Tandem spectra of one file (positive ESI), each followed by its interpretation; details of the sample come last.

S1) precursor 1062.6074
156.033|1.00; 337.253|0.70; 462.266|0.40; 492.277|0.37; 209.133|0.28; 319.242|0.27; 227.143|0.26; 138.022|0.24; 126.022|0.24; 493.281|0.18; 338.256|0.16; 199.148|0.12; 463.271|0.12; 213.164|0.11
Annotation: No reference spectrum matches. No formula scored well. Observed at 214 s.

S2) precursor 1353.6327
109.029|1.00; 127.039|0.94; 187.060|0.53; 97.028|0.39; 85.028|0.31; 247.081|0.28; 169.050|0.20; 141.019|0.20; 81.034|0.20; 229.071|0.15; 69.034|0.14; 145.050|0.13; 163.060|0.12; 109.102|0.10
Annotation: Likely formula C63H100O31 ([M+H]+, ion C63H101O31+). Observed at 209 s.

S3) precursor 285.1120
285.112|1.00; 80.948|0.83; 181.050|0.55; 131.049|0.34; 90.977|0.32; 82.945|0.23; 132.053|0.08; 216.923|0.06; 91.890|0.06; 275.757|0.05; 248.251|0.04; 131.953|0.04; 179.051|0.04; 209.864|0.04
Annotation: Likely formula C17H16O4 ([M+H]+, ion C17H17O4+). Observed at 333 s.

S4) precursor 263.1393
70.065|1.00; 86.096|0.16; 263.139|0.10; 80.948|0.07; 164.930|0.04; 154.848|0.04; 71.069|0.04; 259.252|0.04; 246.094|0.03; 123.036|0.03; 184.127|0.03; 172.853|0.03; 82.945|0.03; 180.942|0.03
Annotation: Peaks explained: 86.096 C5H12N+, 70.065 C4H8N+. Likely formula C14H18N2O3 ([M+H]+, ion C14H19N2O3+). Likely class: Carboxylic acids and derivatives. Observed at 91 s.
Possible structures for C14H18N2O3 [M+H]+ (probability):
  Prolylyphenylalanine, O=C(O)C(Cc1ccccc1)NC(=O)C1CCCN1 (13%)
  none of these (87%)

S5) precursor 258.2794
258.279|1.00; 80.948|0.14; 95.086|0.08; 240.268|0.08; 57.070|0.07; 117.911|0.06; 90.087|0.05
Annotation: Ion formula probably C16H36NO+. Observed at 283 s.

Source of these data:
Source: Mus musculus
Mass spectrometer: Q Exactive
This injection: material: feces; treatment: mono-colonized with Escherichia coli
Project: Mono-Colonized GF Reporter Mice
Repository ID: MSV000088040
